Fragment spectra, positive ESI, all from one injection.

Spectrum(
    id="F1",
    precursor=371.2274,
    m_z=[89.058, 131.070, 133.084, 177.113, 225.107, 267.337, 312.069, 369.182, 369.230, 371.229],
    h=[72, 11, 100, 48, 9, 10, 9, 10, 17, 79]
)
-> Ion formula probably C16H35O9+. Observed at 135 s.

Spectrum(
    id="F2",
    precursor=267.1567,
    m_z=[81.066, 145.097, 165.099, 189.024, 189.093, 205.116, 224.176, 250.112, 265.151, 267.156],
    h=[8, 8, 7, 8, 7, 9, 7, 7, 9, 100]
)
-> Ion formula probably C13H24NaO4+. This scan alone may not settle the call. Observed at 135 s.

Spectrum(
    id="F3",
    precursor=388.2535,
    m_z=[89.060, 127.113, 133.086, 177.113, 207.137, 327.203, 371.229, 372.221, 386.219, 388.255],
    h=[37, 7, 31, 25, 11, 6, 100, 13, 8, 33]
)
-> Ion formula C16H38NO9+; adduct and structure open. Observed at 136 s.

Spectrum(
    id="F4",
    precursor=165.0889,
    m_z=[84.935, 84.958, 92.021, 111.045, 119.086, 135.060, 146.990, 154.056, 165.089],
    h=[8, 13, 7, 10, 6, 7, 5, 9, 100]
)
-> Ion formula C8H14NaO2+; adduct and structure open. This scan alone may not settle the call. Observed at 137 s.

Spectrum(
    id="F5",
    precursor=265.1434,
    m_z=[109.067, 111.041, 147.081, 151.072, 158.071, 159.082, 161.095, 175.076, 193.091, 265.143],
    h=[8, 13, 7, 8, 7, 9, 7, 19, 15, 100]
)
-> Likely formula C15H20O4 ([M+H]+, ion C15H21O4+). Observed at 138 s.

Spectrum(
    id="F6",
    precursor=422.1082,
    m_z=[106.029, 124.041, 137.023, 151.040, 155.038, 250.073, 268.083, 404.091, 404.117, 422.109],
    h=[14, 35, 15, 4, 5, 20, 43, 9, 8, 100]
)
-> Ion formula C19H20NO10+; adduct and structure open. This scan alone may not settle the call. Observed at 139 s.

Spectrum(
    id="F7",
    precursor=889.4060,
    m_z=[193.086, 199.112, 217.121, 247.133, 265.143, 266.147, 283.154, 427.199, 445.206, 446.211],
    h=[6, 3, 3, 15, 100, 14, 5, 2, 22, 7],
    ann=["C11H13O3+", "", "", "C15H19O3+", "C15H21O4+", "", "C15H23O5+", "", "C21H33O10+", ""]
)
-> Ion formula probably C42H65O20+. (p = 0.68). Observed at 141 s.

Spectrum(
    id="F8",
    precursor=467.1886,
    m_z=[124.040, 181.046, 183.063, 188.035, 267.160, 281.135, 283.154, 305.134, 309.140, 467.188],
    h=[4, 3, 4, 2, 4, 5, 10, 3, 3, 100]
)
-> Ion formula probably C21H32NaO10+. This scan alone may not settle the call. Observed at 142 s.

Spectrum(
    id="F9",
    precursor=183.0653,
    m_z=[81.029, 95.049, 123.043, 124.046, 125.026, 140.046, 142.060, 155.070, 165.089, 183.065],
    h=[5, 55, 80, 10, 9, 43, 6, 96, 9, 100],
    ann=["", "C6H7O+ loss of C3H4O3", "", "", "", "C7H8O3+•", "", "C8H11O3+ loss of CO", "", "C9H11O4+ precursor"]
)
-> Likely formula C9H10O4 ([M+H]+, ion C9H11O4+). This scan alone may not settle the call. (p = 0.92). Observed at 143 s.
Possible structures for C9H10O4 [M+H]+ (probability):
Syringaldehyde, COc1cc(C=O)cc(OC)c1O (26%)
5-hydroxy-2,4-dimethoxybenzaldehyde, COc1cc(OC)c(C=O)cc1O (3%)
4-hydroxy-2,5-dimethoxybenzaldehyde, COc1cc(C=O)c(OC)cc1O (3%)
other (68%)

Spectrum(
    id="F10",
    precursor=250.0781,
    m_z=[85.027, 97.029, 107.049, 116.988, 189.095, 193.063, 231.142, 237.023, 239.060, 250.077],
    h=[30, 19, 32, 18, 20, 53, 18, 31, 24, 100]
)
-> Formula: undetermined. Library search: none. Observed at 143 s.

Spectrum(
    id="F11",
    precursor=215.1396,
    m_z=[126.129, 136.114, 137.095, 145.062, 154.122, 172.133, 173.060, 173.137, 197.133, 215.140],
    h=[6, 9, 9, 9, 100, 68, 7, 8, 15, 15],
    ann=["", "", "C9H13O+ loss of CH6N2O2", "", "C9H16NO+ loss of CH3NO2", "C9H18NO2+ loss of HNCO", "", "", "", "C10H19N2O3+ precursor"]
)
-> Likely formula C10H18N2O3 ([M+H]+, ion C10H19N2O3+). This scan alone may not settle the call. (p = 0.89). Observed at 143 s.
Possible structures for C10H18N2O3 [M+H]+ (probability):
Dethiobiotin, CC1NC(=O)NC1CCCCCC(=O)O (35%)
2-[1-[(carbamoylamino)methyl]cyclohexyl]acetic acid, NC(=O)NCC1(CC(=O)O)CCCCC1 (3%)
other (62%)

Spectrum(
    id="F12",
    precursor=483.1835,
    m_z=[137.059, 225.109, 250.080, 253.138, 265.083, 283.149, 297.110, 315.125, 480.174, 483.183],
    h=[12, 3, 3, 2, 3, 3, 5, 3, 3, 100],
    ann=["C8H9O2+", "C10H18NaO4+", "C11H15NaO5+•", "", "", "", "C18H17O4+ loss of C3H15NaO7", "", "", "C21H32NaO11+ precursor"]
)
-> Tentatively CC(CCc1ccc(O)cc1)OC1OC(COC2OCC(O)(CO)C2O)C(O)C(O)C1O or a related isomer (C21H32O11, [M+Na]+). Another ion of the same compound would help confirm this. (p = 0.67). Observed at 144 s.

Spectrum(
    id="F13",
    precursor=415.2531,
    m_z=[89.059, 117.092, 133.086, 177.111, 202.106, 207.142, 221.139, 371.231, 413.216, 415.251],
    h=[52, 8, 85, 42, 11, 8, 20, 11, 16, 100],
    ann=["C4H9O2+", "C6H13O2+", "C6H13O3+", "C8H17O4+", "", "", "", "", "", "C18H39O10+ precursor"]
)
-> [M+H]+ of C18H38O10, probably Nonaethylene glycol, OCCOCCOCCOCCOCCOCCOCCOCCOCCO. Likely class: Organooxygen compounds. (p = 0.82). Observed at 145 s.
Possible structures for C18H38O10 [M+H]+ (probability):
Nonaethylene glycol, OCCOCCOCCOCCOCCOCCOCCOCCOCCO (82%)
OCCOCCOCCOCC(COCCO)COCCOCCOCCO (4%)
OCCOCCOCCOCCOCCOCC(O)CCC(CO)(CO)CO (3%)
other (11%)

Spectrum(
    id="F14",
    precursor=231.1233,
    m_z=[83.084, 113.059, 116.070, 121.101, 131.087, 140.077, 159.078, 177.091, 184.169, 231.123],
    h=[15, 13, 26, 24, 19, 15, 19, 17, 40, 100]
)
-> Ion formula probably C11H19O5+. This scan alone may not settle the call. Observed at 145 s.

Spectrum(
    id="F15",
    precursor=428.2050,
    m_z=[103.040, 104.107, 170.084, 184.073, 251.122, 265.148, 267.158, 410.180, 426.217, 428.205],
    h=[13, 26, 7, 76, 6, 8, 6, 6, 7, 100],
    ann=["C7H5N+•", "C5H14NO+", "", "C5H15NO4P+", "", "", "C15H23O4+ loss of C2H12NO5P", "", "", "C17H35NO9P+ precursor"]
)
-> A weak lead: LPC 9:1;O2, C17H34NO9P, [M+H]+. This scan alone may not settle the call. (p = 0.69). Observed at 147 s.

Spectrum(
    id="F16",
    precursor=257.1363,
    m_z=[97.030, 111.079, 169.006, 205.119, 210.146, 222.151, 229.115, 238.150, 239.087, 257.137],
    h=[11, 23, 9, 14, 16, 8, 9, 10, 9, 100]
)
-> Precursor loses C6H10O4 to 111.079. Formula: undetermined. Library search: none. Observed at 148 s.

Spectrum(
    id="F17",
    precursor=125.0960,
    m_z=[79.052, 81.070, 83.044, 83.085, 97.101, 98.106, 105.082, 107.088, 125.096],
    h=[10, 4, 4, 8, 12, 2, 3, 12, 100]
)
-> Ion formula C8H13O+; adduct and structure open. This scan alone may not settle the call. Observed at 149 s.

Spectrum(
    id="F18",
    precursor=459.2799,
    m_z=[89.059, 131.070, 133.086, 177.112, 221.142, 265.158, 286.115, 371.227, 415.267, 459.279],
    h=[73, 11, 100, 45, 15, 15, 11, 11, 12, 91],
    ann=["C4H9O2+", "C6H11O3+", "C6H13O3+", "C8H17O4+", "", "", "", "C16H35O9+ loss of C4H8O2", "", "C20H43O11+ precursor"]
)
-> [M+H]+ of C20H42O11, probably decaethylene glycol, OCCOCCOCCOCCOCCOCCOCCOCCOCCOCCO. Likely class: Organooxygen compounds. (p = 0.80). Observed at 150 s.
Possible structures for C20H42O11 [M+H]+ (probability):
decaethylene glycol, OCCOCCOCCOCCOCCOCCOCCOCCOCCOCCO (80%)
other (20%)

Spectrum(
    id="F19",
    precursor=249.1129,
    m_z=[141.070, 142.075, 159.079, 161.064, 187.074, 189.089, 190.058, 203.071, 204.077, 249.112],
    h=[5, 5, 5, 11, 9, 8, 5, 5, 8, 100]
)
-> Ion formula C14H17O4+; adduct and structure open. This scan alone may not settle the call. Observed at 151 s.

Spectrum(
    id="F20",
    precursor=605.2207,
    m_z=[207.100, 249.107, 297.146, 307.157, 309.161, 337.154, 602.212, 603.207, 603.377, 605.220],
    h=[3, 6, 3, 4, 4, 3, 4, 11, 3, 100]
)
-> Ion formula C28H38NaO13+; adduct and structure open. This scan alone may not settle the call. Observed at 153 s.

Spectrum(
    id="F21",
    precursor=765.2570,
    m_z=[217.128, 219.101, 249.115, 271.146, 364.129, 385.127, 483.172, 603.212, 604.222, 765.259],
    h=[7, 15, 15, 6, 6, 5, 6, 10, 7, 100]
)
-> Tentatively Eleutheroside E, COc1cc(C2OCC3C(c4cc(OC)c(OC5OC(CO)C(O)C(O)C5O)c(OC)c4)OCC23)cc(OC)c1OC1OC(CO)C(O)C(O)C1O or a related isomer (C34H46O18, [M+Na]+). Observed at 154 s.

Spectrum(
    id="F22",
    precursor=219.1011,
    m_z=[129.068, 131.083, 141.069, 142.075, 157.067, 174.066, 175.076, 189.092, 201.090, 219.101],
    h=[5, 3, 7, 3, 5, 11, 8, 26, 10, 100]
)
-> Ion formula C13H15O3+; adduct and structure open. This scan alone may not settle the call. Observed at 155 s.

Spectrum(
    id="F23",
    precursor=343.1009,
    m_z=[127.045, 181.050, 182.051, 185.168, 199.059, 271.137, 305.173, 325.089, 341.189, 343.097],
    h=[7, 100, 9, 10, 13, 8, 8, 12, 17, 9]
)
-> Ion formula probably C15H19O9+. This scan alone may not settle the call. Observed at 155 s.

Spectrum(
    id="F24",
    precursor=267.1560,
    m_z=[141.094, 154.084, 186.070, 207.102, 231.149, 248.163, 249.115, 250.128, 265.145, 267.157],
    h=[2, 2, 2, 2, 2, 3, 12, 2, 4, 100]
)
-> Ion formula probably C13H24NaO4+. This scan alone may not settle the call. Observed at 156 s.

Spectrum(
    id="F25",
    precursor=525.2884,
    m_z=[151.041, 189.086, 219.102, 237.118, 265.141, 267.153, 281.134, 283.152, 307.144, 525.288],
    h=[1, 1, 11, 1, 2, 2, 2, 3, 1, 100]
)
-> Ion formula C22H46NaO12+; adduct and structure open. Another ion of the same compound would help confirm this. Observed at 156 s.

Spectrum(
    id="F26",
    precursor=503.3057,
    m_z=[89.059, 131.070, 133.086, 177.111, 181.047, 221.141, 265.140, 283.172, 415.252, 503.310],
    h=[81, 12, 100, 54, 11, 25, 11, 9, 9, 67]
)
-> Fragments with one fitting formula: 133.086 C6H13O3+, 89.059 C4H9O2+. Formula: undetermined. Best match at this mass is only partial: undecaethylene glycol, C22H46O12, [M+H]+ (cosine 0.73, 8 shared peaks). Observed at 157 s.

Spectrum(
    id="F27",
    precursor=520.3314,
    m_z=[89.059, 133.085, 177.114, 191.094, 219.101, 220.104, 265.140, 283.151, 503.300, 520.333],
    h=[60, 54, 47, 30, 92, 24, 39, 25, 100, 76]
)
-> Ion formula C22H50NO12+; adduct and structure open. This scan alone may not settle the call. Observed at 158 s.

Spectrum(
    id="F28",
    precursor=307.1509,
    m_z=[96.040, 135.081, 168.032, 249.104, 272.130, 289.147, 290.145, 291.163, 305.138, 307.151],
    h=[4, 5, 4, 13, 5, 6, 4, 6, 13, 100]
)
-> Ion formula probably C15H24NaO5+. This scan alone may not settle the call. Observed at 159 s.

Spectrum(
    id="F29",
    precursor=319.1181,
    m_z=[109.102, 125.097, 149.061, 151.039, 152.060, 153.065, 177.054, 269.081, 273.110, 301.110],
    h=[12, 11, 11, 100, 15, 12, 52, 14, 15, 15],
    ann=["", "", "", "C8H7O3+ loss of C9H12O3", "", "", "C10H9O3+ loss of C7H10O3", "C16H13O4+ loss of CH6O2", "", ""]
)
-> Likely formula C17H18O6 ([M+H]+, ion C17H19O6+). (p = 0.81). Observed at 161 s.

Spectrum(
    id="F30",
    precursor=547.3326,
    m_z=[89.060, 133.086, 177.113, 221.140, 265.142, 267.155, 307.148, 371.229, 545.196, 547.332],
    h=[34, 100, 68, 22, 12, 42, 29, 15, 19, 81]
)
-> Ion formula probably C24H51O13+. This scan alone may not settle the call. Observed at 162 s.

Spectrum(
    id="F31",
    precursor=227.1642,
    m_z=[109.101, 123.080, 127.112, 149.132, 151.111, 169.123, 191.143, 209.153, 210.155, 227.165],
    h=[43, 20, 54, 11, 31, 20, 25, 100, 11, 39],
    ann=["C8H13+ loss of C5H10O3", "C8H11O+ loss of C5H12O2", "C8H15O+ loss of C5H8O2", "C11H17+ loss of C2H6O3", "C10H15O+ loss of C3H8O2", "C10H17O2+ loss of C3H6O", "C13H19O+ loss of 2 H2O", "C13H21O2+ loss of H2O", "", "C13H23O3+ precursor"]
)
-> Likely formula C13H22O3 ([M+H]+, ion C13H23O3+). (p = 0.89). Observed at 163 s.
Possible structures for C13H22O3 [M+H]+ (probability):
6,6-dimethyl-2,5,10-undecanetrione, CC(=O)CCCC(C)(C)C(=O)CCC(C)=O (19%)
other (81%)

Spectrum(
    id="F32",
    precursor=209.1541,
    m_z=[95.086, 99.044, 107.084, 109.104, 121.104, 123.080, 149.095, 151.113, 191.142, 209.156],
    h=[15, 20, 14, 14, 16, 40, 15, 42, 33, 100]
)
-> Fragments with one fitting formula: 123.080 C8H11O+, 99.044 C5H7O2+, 95.086 C7H11+. Formula: undetermined. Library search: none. Observed at 166 s.

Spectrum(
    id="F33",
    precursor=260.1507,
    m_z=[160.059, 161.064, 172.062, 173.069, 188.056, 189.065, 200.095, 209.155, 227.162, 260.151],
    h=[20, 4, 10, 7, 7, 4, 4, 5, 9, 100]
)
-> Ion formula probably C13H18N5O+. Observed at 167 s.

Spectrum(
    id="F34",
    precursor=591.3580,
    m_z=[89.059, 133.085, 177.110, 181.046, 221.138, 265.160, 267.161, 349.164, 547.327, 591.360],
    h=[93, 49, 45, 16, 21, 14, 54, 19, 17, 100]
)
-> [M+H]+ of C26H54O14, probably HO-PEG13-OH, OCCOCCOCCOCCOCCOCCOCCOCCOCCOCCOCCOCCOCCO. Observed at 168 s.
